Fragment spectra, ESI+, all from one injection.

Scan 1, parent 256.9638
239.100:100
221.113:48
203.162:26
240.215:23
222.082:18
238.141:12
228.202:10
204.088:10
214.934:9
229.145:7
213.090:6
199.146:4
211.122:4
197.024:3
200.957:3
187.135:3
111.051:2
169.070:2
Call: Reads as inorganic or metal-containing ion. A better scan would help confirm this. (p = 0.78). Retention time: 259 s.

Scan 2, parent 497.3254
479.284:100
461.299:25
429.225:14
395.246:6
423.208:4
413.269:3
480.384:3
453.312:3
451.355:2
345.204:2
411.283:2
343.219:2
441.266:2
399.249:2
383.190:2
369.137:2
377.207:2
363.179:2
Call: Composition C31H45O5+; not identified further. A better scan would help confirm this. Some main peaks are unassigned, so the spectrum may be mixed. Retention time: 261 s.

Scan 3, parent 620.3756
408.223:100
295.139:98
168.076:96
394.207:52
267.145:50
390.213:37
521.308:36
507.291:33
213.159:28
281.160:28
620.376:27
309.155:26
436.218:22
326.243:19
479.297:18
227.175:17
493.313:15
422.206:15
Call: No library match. No formula scored well. Retention time: 261 s.

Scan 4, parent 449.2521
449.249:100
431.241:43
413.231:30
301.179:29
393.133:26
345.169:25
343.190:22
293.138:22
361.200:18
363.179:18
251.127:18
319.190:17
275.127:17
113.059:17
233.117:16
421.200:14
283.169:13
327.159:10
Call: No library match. Ranked ion formulas (unconfirmed): C25H37O7+ (82% of fragment height); C26H33N4O3+ (86% of fragment height). Top candidate: [M+H]+ of C25H36O7. Under C25H37O7+: fragments: 431.241 C25H35O6+, 413.231 C25H33O5+, 363.179 C20H27O6+, 361.200 C21H29O5+, 345.169 C20H25O5+, 343.190 C21H27O4+, 319.190 C19H27O4+, 301.179 C19H25O3+, 293.138 C16H21O5+, 283.169 C19H23O2+, 275.127 C16H19O4+, 251.127 C14H19O4+, 233.117 C14H17O3+, 113.059 C6H9O2+. Neutral losses: H2O to 431.241, 2 H2O to 413.231. Retention time: 261 s.

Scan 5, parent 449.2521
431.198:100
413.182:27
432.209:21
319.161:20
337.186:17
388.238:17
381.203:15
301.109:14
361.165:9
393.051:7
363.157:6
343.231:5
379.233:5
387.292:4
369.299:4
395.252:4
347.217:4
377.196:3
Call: Composition C25H37O7+; not identified further. A better scan would help confirm this. Some main peaks are unassigned, so the spectrum may be mixed. Retention time: 261 s.

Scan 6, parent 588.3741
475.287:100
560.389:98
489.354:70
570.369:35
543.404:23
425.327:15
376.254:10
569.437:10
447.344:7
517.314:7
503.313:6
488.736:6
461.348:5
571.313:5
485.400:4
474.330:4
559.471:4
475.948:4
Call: Ion formula probably C31H50N5O6+. A better scan would help confirm this. Retention time: 263 s.

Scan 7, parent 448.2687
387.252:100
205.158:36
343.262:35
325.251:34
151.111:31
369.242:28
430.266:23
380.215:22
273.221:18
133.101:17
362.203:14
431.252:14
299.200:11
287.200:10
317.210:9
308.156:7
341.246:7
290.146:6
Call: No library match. Ranked ion formulas (unconfirmed): C25H38NO6+ (69% of fragment height). By mass alone: 151.111 C10H15O+, 133.101 C10H13+. Retention time: 265 s.

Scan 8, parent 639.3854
308.196:100 <C16H26N3O3+>
379.233:78 <C19H31N4O4+>
195.112:42 <C10H15N2O2+>
167.117:27 <C9H15N2O+>
280.165:10 <C14H22N3O3+>
185.128:9 <C9H17N2O2+>
393.249:7 <C20H33N4O4+>
298.212:5 <C15H28N3O3+>
351.239:4 <C18H31N4O3+>
492.317:4 <C25H42N5O5+>
120.081:4
280.201:3
181.097:3
157.133:3
464.322:2
266.149:2
153.102:1
253.191:1
Call: Ion formula probably C34H51N6O6+. Likely class: Carboxylic acids and derivatives. (p = 0.82). Retention time: 267 s.

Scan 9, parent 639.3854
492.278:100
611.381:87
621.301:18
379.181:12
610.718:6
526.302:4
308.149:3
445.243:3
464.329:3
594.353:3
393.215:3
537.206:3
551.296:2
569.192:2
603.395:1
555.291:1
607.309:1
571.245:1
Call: Ion formula probably C34H51N6O6+. A better scan would help confirm this. Retention time: 267 s.

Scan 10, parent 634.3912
168.076:100 <C7H10N3O2+>
309.155:88 <C14H21N4O4+>
408.223:70 <C19H30N5O5+>
281.160:69 <C13H21N4O3+>
422.239:63 <C20H32N5O5+>
521.307:33 <C25H41N6O6+>
213.159:26 <C11H21N2O2+>
295.139:26 <C13H19N4O4+>
404.228:24 <C20H30N5O4+>
390.213:23 <C19H28N5O4+>
227.175:23 <C12H23N2O2+>
236.139:20 <C12H18N3O2+>
493.312:18
436.218:16 <C20H30N5O6+>
326.243:15 <C17H32N3O3+>
110.071:14 <C5H8N3+>
199.180:14 <C11H23N2O+>
450.234:14 <C21H32N5O6+>
Call: C31H52N7O7+; most likely C31H51N7O7 as [M+H]+. No structure assigned. (p = 0.71). Retention time: 269 s.

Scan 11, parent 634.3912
521.323:100
606.419:64
535.350:30
616.411:29
549.288:26 <C25H39N7O7+•>
558.411:21
422.241:18 <C22H34N2O6+•>
408.237:15 <C22H34NO6+>
617.435:15
589.431:14
309.134:11
563.360:8
493.352:5
521.929:4
390.326:3
476.348:3
439.462:3
404.343:3
Call: Ion formula probably C31H52N7O7+. A better scan would help confirm this. (p = 0.69). Retention time: 269 s.

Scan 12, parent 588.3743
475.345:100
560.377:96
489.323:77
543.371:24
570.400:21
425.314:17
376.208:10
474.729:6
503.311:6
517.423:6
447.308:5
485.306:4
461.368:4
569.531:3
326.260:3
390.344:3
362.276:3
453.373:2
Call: Ion formula probably C31H50N5O6+. A better scan would help confirm this. Retention time: 271 s.

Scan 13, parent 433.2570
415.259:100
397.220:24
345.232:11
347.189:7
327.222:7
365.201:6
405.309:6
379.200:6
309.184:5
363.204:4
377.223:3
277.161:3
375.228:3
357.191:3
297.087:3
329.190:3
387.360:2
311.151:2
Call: Composition C25H37O6+; not identified further. A better scan would help confirm this. Some main peaks are unassigned, so the spectrum may be mixed. Retention time: 273 s.

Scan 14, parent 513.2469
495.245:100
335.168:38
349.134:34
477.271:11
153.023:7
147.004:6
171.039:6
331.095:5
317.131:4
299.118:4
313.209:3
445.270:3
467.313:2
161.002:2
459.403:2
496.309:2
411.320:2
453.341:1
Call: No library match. No formula scored well. Neutral losses: HCl to 477.271. By mass alone: 171.039 C6H7N2O4+. Retention time: 275 s.

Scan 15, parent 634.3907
408.223:100 <C19H30N5O5+>
168.076:92 <C7H10N3O2+>
309.155:67 <C14H21N4O4+>
281.160:64
295.139:61 <C13H19N4O4+>
422.239:53 <C20H32N5O5+>
521.307:46 <C25H41N6O6+>
227.175:41 <C12H23N2O2+>
404.228:35 <C20H30N5O4+>
436.218:29 <C20H30N5O6+>
493.312:26
634.391:20 <C31H52N7O7+ precursor>
199.180:20 <C11H23N2O+>
236.139:19 <C12H18N3O2+>
535.323:18 <C26H43N6O6+>
267.145:16 <C12H19N4O3+>
110.071:14 <C5H8N3+>
340.259:13 <C18H34N3O3+>
Call: C31H52N7O7+; most likely C31H51N7O7 as [M+H]+. No structure assigned. (p = 0.71). Retention time: 278 s.

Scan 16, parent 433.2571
415.248:100 <C25H35O5+>
365.187:25
397.263:20
347.227:10
345.190:7
309.167:5
405.238:5
379.306:5
377.229:4
327.144:4
416.285:4
277.207:4
363.332:4
329.240:3
297.195:3
331.278:2
387.330:2
311.178:2
Call: Ion formula probably C25H37O6+. (p = 0.54). Retention time: 284 s.

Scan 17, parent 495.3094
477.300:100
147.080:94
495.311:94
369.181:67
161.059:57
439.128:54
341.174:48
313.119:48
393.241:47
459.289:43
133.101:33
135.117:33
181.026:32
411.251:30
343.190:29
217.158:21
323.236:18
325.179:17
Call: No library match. No formula scored well. Neutral losses: H2O to 477.300, 2 H2O to 459.289. By mass alone: 135.117 C10H15+, 133.101 C10H13+. Retention time: 285 s.

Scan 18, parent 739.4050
251.091:100
739.409:16 <C43H55N4O7+ precursor>
179.034:15 <C9H7O4+>
275.127:14
327.195:12 <C21H27O3+>
345.205:11
235.096:9
291.122:8
223.096:7
293.138:7
343.190:7
289.143:6
359.185:6
600.148:6
239.091:6
219.064:5 <C12H11O4+>
301.143:5
599.287:5 <C34H39N4O6+>
Call: Ion formula probably C43H55N4O7+. This ion alone may not settle the call. (p = 0.50). Retention time: 285 s.

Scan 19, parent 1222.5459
585.006:100
498.924:92
327.101:79 <C22H15O3+>
603.195:74
413.078:68
671.385:63
517.205:62 <C27H33O10+>
345.141:55 <C15H23NO8+•>
757.103:54 <C22H31NO28+•>
431.126:52 <C29H19O4+>
689.291:46
240.956:29
929.205:29
843.417:28
775.363:23
670.587:21
861.366:18
842.486:13 <C43H72NO15+>
Call: Ion formula probably C56H88NO28+. This ion alone may not settle the call. (p = 0.68). Retention time: 287 s.

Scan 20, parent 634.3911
408.223:100 <C19H30N5O5+>
168.076:86 <C7H10N3O2+>
309.155:59 <C14H21N4O4+>
295.139:56 <C13H19N4O4+>
281.160:55 <C13H21N4O3+>
422.239:48 <C20H32N5O5+>
227.175:39 <C12H23N2O2+>
521.308:38
404.228:33 <C20H30N5O4+>
436.219:28 <C20H30N5O6+>
493.313:24
634.394:21 <C31H52N7O7+ precursor>
236.139:19 <C12H18N3O2+>
199.180:17 <C11H23N2O+>
267.145:15 <C12H19N4O3+>
535.323:15 <C26H43N6O6+>
340.259:13 <C18H34N3O3+>
377.218:11 <C19H29N4O4+>
Call: C31H52N7O7+; most likely C31H51N7O7 as [M+H]+. No structure assigned. (p = 0.71). Retention time: 288 s.

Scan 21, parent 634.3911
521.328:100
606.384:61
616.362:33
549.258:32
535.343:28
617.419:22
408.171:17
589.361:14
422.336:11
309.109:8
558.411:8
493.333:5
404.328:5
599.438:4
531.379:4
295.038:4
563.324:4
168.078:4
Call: Ion formula probably C31H52N7O7+. A better scan would help confirm this. Retention time: 289 s.

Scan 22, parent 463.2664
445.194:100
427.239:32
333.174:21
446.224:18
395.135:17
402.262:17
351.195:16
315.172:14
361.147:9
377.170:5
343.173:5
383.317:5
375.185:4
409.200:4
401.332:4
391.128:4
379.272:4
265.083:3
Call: Composition C26H39O7+; not identified further. A better scan would help confirm this. Some main peaks are unassigned, so the spectrum may be mixed. Retention time: 294 s.

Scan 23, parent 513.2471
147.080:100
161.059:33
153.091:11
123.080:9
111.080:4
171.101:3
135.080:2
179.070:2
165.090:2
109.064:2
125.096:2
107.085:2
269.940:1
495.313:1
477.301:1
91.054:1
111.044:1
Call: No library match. Ranked ion formulas (unconfirmed): C29H37O8+ (92% of fragment height). Under C29H37O8+: fragment formulas: 161.059 C10H9O2+, 153.091 C9H13O2+, 147.080 C10H11O+, 123.080 C8H11O+. Retention time: 294 s.

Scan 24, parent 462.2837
401.267:100 <C25H37O4+>
339.267:37 <C24H35O+>
205.158:36 <C14H21O+>
357.278:35 <C24H37O2+>
165.127:22 <C11H17O+>
273.221:21 <C19H29O+>
383.257:20 <C25H35O3+>
287.200:14 <C19H27O2+>
317.210:14 <C20H29O3+>
147.116:13 <C11H15+>
299.200:11 <C20H27O2+>
430.100:9
355.263:6 <C24H35O2+>
271.205:6 <C19H27O+>
283.205:4
444.235:4
444.282:4
219.138:3
Call: Ion formula probably C26H40NO6+. (p = 0.55). Retention time: 297 s.

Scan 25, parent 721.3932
581.275:100 <C34H37N4O5+>
563.264:66 <C34H35N4O4+>
239.091:46
721.394:35 <C43H53N4O6+ precursor>
499.196:34 <C28H27N4O5+>
109.101:33 <C8H13+>
619.326:33 <C38H43N4O4+>
95.085:33 <C7H11+>
637.334:32 <C38H45N4O5+>
221.081:32
155.033:30 <C7H7O4+>
343.189:29
123.117:28 <C9H15+>
137.132:27 <C10H17+>
569.230:26
703.380:23 <C43H51N4O5+>
409.237:21
545.253:21 <C34H33N4O3+>
Call: Ion formula probably C43H53N4O6+. A better scan would help confirm this. (p = 0.77). Retention time: 299 s.

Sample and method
Source given for the study: soil microbial community
Acquired on: LTQ Orbitrap Velos Pro
Run details: time: 30 min after wet-up; method: LC-MS/MS positive mode, reversed-phase lipidomics; material: arid grassland soil; treatment: rewetting with water to 19% gravimetric water
Title: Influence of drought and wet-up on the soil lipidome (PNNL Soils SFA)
